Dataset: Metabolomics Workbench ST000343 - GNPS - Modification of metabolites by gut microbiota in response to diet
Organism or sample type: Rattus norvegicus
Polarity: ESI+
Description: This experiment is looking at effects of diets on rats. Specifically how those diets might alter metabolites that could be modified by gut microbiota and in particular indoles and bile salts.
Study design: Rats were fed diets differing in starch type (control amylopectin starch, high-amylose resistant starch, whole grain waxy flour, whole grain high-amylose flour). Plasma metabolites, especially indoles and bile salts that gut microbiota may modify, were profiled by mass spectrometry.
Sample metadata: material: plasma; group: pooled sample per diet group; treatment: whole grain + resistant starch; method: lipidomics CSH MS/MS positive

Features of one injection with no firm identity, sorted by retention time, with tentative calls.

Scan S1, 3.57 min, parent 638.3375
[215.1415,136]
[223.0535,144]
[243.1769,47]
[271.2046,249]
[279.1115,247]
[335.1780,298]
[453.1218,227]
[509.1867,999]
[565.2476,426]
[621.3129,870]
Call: Ion formula probably C33H54NO7P2+.

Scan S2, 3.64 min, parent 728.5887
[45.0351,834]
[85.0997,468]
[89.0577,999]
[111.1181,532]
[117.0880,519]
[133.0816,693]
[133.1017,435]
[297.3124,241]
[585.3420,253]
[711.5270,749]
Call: C38H82NO11+; most likely C38H78O11 as [M+NH4]+. No structure assigned. Some main peaks are unassigned, so the spectrum may be mixed.

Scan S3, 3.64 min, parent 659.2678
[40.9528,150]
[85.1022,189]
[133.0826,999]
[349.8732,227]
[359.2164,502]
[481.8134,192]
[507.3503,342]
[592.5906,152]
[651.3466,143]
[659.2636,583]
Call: Ion formula probably C33H50KO7P2+. Another ion of the same compound would help confirm this. Some main peaks are unassigned, so the spectrum may be mixed.

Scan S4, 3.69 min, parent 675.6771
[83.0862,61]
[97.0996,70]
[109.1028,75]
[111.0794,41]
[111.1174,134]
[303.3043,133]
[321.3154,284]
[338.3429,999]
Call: Composition C44H87N2O2+; not identified further. Another ion of the same compound would help confirm this.

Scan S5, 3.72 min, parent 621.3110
[57.0705,237] (C4H9+)
[215.1443,391]
[223.0516,441] (C11H12O3P+)
[243.1712,444]
[271.1987,243]
[335.1764,387] (C19H28O3P+)
[453.1216,505] (C21H27O7P2+ loss of C12H24)
[509.1830,851] (C25H35O7P2+ loss of C8H16)
[565.2499,257]
[621.3055,999] (C33H51O7P2+ precursor)
Call: C33H51O7P2+; most likely C33H50O7P2 as [M+H]+. No structure assigned. Likely class: Benzene and substituted derivatives. A better scan would help confirm this.
Possible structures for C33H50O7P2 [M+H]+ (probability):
CC(C)(C)c1ccc(OP2OCC3(CO2)COP(=O)(Oc2ccc(C(C)(C)C)cc2C(C)(C)C)OC3)c(C(C)(C)C)c1 (29%)
CC(C)(C)c1ccc(OP2(=O)OCC3(CO2)COP(=O)(c2ccc(C(C)(C)C)cc2C(C)(C)C)OC3)c(C(C)(C)C)c1 (in silico) (3%)
other (68%)

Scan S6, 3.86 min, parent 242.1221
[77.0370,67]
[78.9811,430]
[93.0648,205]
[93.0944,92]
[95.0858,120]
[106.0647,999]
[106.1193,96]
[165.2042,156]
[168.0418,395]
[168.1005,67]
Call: No annotation.

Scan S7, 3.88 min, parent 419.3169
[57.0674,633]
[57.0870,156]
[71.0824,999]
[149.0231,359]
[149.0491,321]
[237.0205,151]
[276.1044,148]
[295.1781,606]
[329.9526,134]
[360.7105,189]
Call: Composition C26H43O4+; not identified further. Some main peaks are unassigned, so the spectrum may be mixed.

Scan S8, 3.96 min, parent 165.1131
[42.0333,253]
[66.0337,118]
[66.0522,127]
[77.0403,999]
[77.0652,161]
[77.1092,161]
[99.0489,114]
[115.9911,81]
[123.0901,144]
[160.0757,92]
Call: Not annotated.

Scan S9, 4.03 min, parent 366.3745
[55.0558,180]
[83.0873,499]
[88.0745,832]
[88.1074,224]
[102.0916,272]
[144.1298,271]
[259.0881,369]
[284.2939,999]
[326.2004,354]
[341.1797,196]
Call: Ion formula probably C24H48NO+. A better scan would help confirm this. Some main peaks are unassigned, so the spectrum may be mixed.

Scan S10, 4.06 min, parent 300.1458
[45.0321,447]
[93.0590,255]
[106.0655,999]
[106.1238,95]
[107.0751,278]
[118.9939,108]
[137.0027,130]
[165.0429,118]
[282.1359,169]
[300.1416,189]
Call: Not annotated.

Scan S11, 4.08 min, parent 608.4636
[86.1024,187]
[104.1076,830] (C5H14NO+)
[178.0872,254]
[184.0759,999] (C12H10NO+)
[184.1454,90]
[232.2531,96]
[309.2839,245]
[473.3252,88]
[551.0745,100]
[590.4551,81]
Call: C32H67NO7P+; most likely C32H66NO7P as [M+H]+. No structure assigned. Likely class: Glycerophospholipids.

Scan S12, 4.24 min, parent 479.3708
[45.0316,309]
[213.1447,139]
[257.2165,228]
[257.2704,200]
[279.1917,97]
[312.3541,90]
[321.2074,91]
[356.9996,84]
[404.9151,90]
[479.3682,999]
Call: Composition C27H52NaO5+; not identified further. Another ion of the same compound would help confirm this.

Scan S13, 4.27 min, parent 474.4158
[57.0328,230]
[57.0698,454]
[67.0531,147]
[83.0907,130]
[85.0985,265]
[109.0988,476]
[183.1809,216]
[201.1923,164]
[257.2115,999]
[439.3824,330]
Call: Composition C27H56NO5+; not identified further.

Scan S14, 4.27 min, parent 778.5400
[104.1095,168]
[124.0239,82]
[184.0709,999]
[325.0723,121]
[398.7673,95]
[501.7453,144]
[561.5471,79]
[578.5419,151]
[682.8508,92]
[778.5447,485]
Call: Composition C44H77NO8P+; not identified further.

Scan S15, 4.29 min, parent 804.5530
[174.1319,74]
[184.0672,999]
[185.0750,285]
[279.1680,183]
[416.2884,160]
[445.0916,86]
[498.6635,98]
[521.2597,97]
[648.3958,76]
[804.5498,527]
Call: Ion formula probably C46H79NO8P+. Some main peaks are unassigned, so the spectrum may be mixed.

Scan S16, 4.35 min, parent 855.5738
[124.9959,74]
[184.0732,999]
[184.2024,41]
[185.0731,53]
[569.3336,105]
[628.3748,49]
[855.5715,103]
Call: Ion formula probably C50H81NO8P+. The selected precursor is its M+1 isotope peak.

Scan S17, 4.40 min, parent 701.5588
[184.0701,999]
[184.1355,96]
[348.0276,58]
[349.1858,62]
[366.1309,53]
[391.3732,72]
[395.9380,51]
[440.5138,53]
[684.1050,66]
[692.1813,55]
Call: Composition C39H78N2O6P+; not identified further.

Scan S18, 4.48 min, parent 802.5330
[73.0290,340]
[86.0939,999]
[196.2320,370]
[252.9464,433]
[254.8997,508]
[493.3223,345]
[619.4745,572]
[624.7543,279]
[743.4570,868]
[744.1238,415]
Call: Ion formula probably C44H78NNaO8P+. This spectrum alone may not be enough to confirm it.

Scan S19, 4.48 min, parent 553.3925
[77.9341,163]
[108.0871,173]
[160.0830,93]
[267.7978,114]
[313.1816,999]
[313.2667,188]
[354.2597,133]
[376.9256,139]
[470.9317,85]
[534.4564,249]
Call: Ion formula probably C30H58NaO5S+. Another ion of the same compound would help confirm this.

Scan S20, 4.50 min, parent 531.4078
[43.0546,78] (C3H7+)
[57.0706,167] (C4H9+)
[69.0692,462] (C5H9+)
[71.0847,170] (C5H11+)
[73.0259,90]
[85.1024,236]
[89.0225,68] (C3H5O3+)
[105.0008,999] (C3H5O2S+)
[111.1190,195]
[473.3279,80] (C26H49O5S+ loss of C4H10)
Call: C30H59O5S+; most likely C30H58O5S as [M+H]+. No structure assigned.
Possible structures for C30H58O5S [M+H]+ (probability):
Didodecyl 3,3'-sulphinylbispropionate, CCCCCCCCCCCCOC(=O)CC[S+]([O-])CCC(=O)OCCCCCCCCCCCC (38%)
other (62%)

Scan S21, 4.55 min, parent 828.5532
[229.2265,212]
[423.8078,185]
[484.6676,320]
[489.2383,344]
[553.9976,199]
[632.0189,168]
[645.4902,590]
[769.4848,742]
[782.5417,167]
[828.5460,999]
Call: Ion formula probably C46H80NNaO8P+. A better scan would help confirm this.

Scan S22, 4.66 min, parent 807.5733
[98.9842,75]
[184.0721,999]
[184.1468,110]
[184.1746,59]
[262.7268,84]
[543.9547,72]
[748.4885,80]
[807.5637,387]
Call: A weak lead: PC 38:6, C46H80NO8P, [M+H]+. The selected precursor is its M+1 isotope peak.

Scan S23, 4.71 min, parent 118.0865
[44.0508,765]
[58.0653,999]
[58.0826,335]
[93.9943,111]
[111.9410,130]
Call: Composition C5H12NO2+; not identified further.

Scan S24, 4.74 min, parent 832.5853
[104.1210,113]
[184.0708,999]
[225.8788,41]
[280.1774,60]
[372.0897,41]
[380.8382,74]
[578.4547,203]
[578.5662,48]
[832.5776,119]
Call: Ion formula probably C48H83NO8P+.

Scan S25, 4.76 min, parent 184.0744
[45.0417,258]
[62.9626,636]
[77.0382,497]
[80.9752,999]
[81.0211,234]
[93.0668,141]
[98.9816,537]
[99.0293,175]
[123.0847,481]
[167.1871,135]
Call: Not annotated.

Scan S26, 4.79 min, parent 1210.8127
[104.1054,126]
[188.0811,181] (C10H10N3O+)
[259.1704,999]
[260.1657,180]
[497.5645,113]
[895.4406,100]
[951.5349,98] (C48H76N6NaO12+)
[1007.5638,101]
[1063.6349,133]
[1119.6846,96]
Call: Ion formula probably C61H109N11NaO12+.

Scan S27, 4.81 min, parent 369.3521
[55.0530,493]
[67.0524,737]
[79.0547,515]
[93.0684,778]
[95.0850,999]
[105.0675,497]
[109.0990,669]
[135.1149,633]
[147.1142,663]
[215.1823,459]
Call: Composition C27H45+; not identified further. A better scan would help confirm this. Some main peaks are unassigned, so the spectrum may be mixed.

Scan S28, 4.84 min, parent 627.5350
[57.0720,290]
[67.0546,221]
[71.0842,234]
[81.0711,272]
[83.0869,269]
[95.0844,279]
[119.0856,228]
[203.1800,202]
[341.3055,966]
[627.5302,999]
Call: No annotation.

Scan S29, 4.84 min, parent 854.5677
[146.9907,78]
[362.1704,40]
[577.5153,85]
[628.5340,80]
[628.5793,50]
[671.4888,290]
[700.6846,41]
[703.5948,56]
[795.4932,315] (C45H73NaO8P+ loss of C3H9N)
[854.5598,999] (C48H82NNaO8P+ precursor)
Call: C48H82NNaO8P+; most likely C48H82NO8P as [M+Na]+. No structure assigned. Likely class: Glycerophospholipids.

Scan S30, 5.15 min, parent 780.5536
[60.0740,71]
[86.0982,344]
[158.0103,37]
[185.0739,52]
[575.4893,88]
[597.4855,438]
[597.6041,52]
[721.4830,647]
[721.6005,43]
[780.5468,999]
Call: Ion formula probably C44H79NO8P+. A better scan would help confirm this.

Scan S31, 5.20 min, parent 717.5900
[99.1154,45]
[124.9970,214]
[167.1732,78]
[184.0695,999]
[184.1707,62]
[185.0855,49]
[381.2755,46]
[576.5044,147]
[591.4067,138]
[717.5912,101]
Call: Composition C40H82N2O6P+; not identified further.

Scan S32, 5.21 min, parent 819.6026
[45.0111,42]
[86.0955,47] (C5H12N+)
[146.9759,46]
[184.0731,999] (C5H15NO4P+)
[185.0728,173]
[221.9749,47]
[508.3582,64]
[635.4686,44]
[636.9622,51]
[771.4683,53]
Call: A weak lead: SM 42:7;O3, C47H83N2O7P, [M+H]+.

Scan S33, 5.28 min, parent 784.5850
[86.0957,45] (C5H12N+)
[184.0746,999] (C12H10NO+)
[784.5867,264] (C44H83NO8P+ precursor)
Call: A weak lead: PC 36:3, C44H82NO8P, [M+H]+.

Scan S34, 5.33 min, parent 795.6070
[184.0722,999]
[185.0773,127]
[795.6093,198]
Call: Ion formula probably C46H85NO7P+. The selected precursor is its M+1 isotope peak.
